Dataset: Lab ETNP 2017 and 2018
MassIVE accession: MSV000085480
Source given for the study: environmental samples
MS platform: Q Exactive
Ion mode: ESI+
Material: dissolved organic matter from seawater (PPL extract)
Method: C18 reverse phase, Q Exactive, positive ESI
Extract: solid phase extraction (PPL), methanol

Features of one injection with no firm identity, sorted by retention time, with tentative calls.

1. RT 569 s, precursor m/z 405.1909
mz 405.1898 abund 100 (C22H29O7+ precursor), mz 373.1613 abund 14, mz 267.1391 abund 10 (C18H19O2+), mz 313.1432 abund 9 (C19H21O4+), mz 327.1933 abund 8, mz 387.2227 abund 8, mz 327.1589 abund 8 (C20H23O4+), mz 95.0859 abund 7 (C7H11+), mz 253.1242 abund 7, mz 171.1172 abund 7 (C13H15+), mz 313.1807 abund 7 (C20H25O3+), mz 285.1491 abund 7 (C18H21O3+), mz 295.1334 abund 7 (C19H19O3+), mz 225.1280 abund 7 (C16H17O+)
Interpretation: Ion formula C22H29O7+; adduct and structure open. Confidence 0.99.

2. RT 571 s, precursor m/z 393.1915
mz 393.1905 abund 100 (C21H29O7+ precursor), mz 315.1597 abund 30 (C19H23O4+), mz 255.1382 abund 27 (C17H19O2+), mz 301.1438 abund 27 (C18H21O4+), mz 283.1332 abund 23 (C18H19O3+), mz 333.1703 abund 22 (C19H25O5+), mz 241.1231 abund 22 (C16H17O2+), mz 269.1539 abund 22 (C18H21O2+), mz 273.1490 abund 19 (C17H21O3+), mz 213.1277 abund 19 (C15H17O+), mz 157.1013 abund 19 (C12H13+), mz 199.1123 abund 19 (C14H15O+), mz 361.1671 abund 18, mz 375.2216 abund 17
Interpretation: Likely formula C21H28O7 ([M+H]+, ion C21H29O7+). Confidence 0.82.

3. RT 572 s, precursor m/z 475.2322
mz 475.2344 abund 100 (C26H35O8+ precursor), mz 240.2331 abund 14, mz 107.0857 abund 14 (C8H11+), mz 145.1017 abund 13 (C11H13+), mz 119.0858 abund 13 (C9H11+), mz 95.0857 abund 13 (C7H11+), mz 187.1124 abund 11 (C13H15O+), mz 123.0807 abund 11 (C8H11O+), mz 397.2031 abund 10, mz 443.2069 abund 10 (C25H31O7+), mz 149.0962 abund 10 (C10H13O+), mz 171.1174 abund 10 (C13H15+), mz 109.1012 abund 10 (C8H13+), mz 133.1014 abund 9 (C10H13+)
Interpretation: Ion formula probably C26H35O8+. Confidence 0.59.

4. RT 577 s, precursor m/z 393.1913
mz 393.1897 abund 100 (C21H29O7+ precursor), mz 335.3037 abund 100, mz 126.0528 abund 80, mz 290.2461 abund 76, mz 268.2642 abund 49, mz 315.1586 abund 34, mz 283.1326 abund 33 (C18H19O3+), mz 241.1227 abund 32 (C16H17O2+), mz 301.1433 abund 32 (C18H21O4+), mz 269.1535 abund 31 (C18H21O2+), mz 361.1638 abund 30, mz 333.1695 abund 30 (C19H25O5+), mz 227.1075 abund 26 (C15H15O2+), mz 171.1168 abund 26 (C13H15+)
Interpretation: Ion formula probably C21H29O7+. This scan alone may not settle the call. Confidence 0.81.

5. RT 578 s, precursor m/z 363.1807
mz 331.1909 abund 100, mz 363.1788 abund 93 (C20H27O6+ precursor), mz 345.2069 abund 77, mz 285.1849 abund 76 (C19H25O2+), mz 303.1594 abund 44 (C18H23O4+), mz 243.1382 abund 41 (C16H19O2+), mz 271.1689 abund 36 (C18H23O2+), mz 285.1495 abund 35 (C18H21O3+), mz 313.1802 abund 35, mz 331.1538 abund 34 (C19H23O5+), mz 257.1536 abund 34 (C17H21O2+), mz 225.1282 abund 32 (C16H17O+), mz 157.1015 abund 32 (C12H13+), mz 229.1229 abund 30 (C15H17O2+)
Interpretation: Likely formula C20H26O6 ([M+H]+, ion C20H27O6+). Confidence 0.82.

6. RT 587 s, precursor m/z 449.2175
mz 449.2176 abund 100 (C24H33O8+ precursor), mz 417.1887 abund 21, mz 173.0964 abund 12 (C12H13O+), mz 157.1012 abund 12 (C12H13+), mz 121.1019 abund 11 (C9H13+), mz 95.0862 abund 11 (C7H11+), mz 105.0705 abund 11 (C8H9+), mz 107.0860 abund 10 (C8H11+), mz 297.1512 abund 10, mz 279.1391 abund 9, mz 119.0862 abund 9 (C9H11+), mz 269.1557 abund 9, mz 283.1716 abund 8, mz 135.0809 abund 8 (C9H11O+)
Interpretation: Ion formula probably C24H33O8+. Confidence 0.86.

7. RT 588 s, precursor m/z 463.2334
mz 463.2348 abund 100 (C25H35O8+ precursor), mz 133.1014 abund 31 (C10H13+), mz 121.1013 abund 24 (C9H13+), mz 107.0856 abund 22 (C8H11+), mz 431.2071 abund 22 (C24H31O7+), mz 135.0805 abund 19 (C9H11O+), mz 109.0651 abund 19 (C7H9O+), mz 159.1176 abund 19 (C12H15+), mz 119.0857 abund 18 (C9H11+), mz 173.0964 abund 18 (C12H13O+), mz 171.1171 abund 18 (C13H15+), mz 161.0964 abund 17 (C11H13O+), mz 353.1749 abund 17 (C22H25O4+), mz 157.1015 abund 17 (C12H13+)
Interpretation: Ion formula probably C25H35O8+. Confidence 0.88.

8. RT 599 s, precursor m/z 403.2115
mz 403.2108 abund 100 (C23H31O6+ precursor), mz 371.1875 abund 17, mz 283.1700 abund 16 (C19H23O2+), mz 311.1648 abund 13 (C20H23O3+), mz 385.1987 abund 12, mz 343.1910 abund 11 (C21H27O4+), mz 119.0858 abund 11 (C9H11+), mz 325.1800 abund 11 (C21H25O3+), mz 95.0858 abund 10 (C7H11+), mz 223.1484 abund 9 (C17H19+), mz 251.1433 abund 9 (C18H19O+), mz 133.1013 abund 9 (C10H13+), mz 265.1591 abund 9 (C19H21O+), mz 107.0859 abund 9 (C8H11+)
Interpretation: Ion formula C23H31O6+; adduct and structure open. Confidence 0.98.
